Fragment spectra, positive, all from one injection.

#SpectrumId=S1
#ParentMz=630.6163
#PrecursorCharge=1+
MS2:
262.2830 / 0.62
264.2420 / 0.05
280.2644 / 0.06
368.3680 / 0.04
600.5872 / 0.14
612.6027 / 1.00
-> Tentative composition C42H80NO2+. This scan alone may not settle the call. Retention 24.6 min.

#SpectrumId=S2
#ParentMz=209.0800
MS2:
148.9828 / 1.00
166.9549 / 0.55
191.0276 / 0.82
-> Tentative composition C11H13O4+. Much of the strong signal is not assigned to this ion. Retention 24.8 min.

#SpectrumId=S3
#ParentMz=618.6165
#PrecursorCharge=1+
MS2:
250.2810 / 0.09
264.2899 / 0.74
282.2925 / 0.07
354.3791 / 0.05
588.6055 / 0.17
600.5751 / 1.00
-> Ion formula C41H80NO2+; adduct and structure open. This scan alone may not settle the call. Much of the strong signal is not assigned to this ion. Retention 24.8 min.

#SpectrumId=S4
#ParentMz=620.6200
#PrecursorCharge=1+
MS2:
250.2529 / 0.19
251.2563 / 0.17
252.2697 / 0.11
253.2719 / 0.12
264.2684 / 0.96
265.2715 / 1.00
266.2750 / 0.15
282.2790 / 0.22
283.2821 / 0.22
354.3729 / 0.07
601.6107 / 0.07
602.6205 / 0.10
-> Tentative composition C41H80NO2+. What was isolated is the M+2 isotope of that ion. Retention 24.9 min.

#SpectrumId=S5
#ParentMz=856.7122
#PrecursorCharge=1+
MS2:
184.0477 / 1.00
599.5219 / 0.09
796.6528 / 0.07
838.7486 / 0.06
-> Tentative composition C50H99NO7P+. This scan alone may not settle the call. Retention 24.9 min.

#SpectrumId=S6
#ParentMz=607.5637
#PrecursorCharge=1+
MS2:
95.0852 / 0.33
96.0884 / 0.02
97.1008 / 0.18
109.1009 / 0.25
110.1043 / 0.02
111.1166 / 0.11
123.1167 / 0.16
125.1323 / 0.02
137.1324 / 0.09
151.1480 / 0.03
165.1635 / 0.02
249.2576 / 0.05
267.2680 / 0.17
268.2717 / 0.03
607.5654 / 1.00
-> Ion formula C39H75O4+; adduct and structure open. Class: Glycerolipids. (p = 1.00). Retention 24.9 min.
Fragment ions: 607.5654 C39H75O4+ (precursor); 267.2680 C18H35O+; 249.2576 C18H33+; 165.1635 C12H21+; 151.1480 C11H19+; 137.1324 C10H17+; 125.1323 C9H17+; 123.1167 C9H15+; 111.1166 C8H15+; 109.1009 C8H13+; 97.1008 C7H13+; 95.0852 C7H11+

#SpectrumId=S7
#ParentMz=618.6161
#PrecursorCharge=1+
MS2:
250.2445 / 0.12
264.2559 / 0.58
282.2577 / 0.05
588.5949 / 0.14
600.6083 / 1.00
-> Tentatively the lipid Cer 41:1;O2 (C41H81NO3, [M+H-H2O]+). This scan alone may not settle the call. (p = 0.67). Retention 25.0 min.
Fragment ions: 600.6083 C41H78NO+ loss of H2O

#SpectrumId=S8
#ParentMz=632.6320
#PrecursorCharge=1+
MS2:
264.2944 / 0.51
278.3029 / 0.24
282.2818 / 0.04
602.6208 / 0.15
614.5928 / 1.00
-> Likely inorganic or metal-containing ion. (p = 0.80). Retention 25.1 min.

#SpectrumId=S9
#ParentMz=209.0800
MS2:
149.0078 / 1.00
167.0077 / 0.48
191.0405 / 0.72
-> Ion formula C11H13O4+; adduct and structure open. This scan alone may not settle the call. Much of the strong signal is not assigned to this ion. Retention 25.2 min.

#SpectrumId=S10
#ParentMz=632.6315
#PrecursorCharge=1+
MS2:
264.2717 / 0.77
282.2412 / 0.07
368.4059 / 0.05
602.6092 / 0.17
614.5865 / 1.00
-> Tentative composition C42H82NO2+. This scan alone may not settle the call. Much of the strong signal is not assigned to this ion. Retention 25.2 min.

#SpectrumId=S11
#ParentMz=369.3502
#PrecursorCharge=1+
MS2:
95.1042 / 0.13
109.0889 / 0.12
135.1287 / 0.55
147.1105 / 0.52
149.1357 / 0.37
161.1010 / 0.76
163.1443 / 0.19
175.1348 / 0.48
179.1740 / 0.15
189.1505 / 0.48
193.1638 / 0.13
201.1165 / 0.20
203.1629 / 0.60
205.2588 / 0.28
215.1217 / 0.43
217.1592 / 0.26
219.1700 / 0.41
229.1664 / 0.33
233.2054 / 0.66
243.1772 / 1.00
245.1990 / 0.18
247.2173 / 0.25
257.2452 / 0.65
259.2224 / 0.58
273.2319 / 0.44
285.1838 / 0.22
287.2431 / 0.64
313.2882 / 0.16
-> Ion formula C27H45+; adduct and structure open. This scan alone may not settle the call. Much of the strong signal is not assigned to this ion. Retention 25.3 min.

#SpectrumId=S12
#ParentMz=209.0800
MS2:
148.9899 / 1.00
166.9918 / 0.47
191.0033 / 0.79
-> Ion formula C11H13O4+; adduct and structure open. This scan alone may not settle the call. Much of the strong signal is not assigned to this ion. Retention 25.4 min.

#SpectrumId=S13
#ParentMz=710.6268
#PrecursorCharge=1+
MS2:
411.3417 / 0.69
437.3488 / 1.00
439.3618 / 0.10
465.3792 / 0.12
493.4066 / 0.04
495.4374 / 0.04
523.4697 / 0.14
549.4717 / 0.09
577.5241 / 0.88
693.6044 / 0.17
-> Ion formula C43H84NO6+; adduct and structure open. Retention 25.4 min.

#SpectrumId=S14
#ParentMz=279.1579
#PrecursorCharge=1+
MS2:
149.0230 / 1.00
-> Ion C16H23O4+, likely [M+H]+ of C16H22O4; structure open. Class: Benzene and substituted derivatives. (p = 0.77). Retention 25.4 min.
Possible structures for C16H22O4 [M+H]+ (probability): 27% Dibutyl phthalate, CCCCOC(=O)c1ccccc1C(=O)OCCCC; 8% Diisobutyl phthalate, CC(C)COC(=O)c1ccccc1C(=O)OCC(C)C; 7% Octyl hydrogen phthalate, CCCCCCCCOC(=O)c1ccccc1C(=O)O; 58% none of these
Fragment ions: 149.0230 C8H5O3+

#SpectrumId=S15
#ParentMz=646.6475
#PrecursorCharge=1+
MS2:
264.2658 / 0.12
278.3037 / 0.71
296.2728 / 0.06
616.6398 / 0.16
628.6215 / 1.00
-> Likely inorganic or metal-containing ion. (p = 0.80). Retention 25.5 min.

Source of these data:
MS platform: LTQ Velos ETD
Study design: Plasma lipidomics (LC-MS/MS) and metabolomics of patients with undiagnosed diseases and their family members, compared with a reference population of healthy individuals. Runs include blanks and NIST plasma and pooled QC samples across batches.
Run type: pooled QC
Method: LC-MS/MS lipidomics, positive mode
Dataset: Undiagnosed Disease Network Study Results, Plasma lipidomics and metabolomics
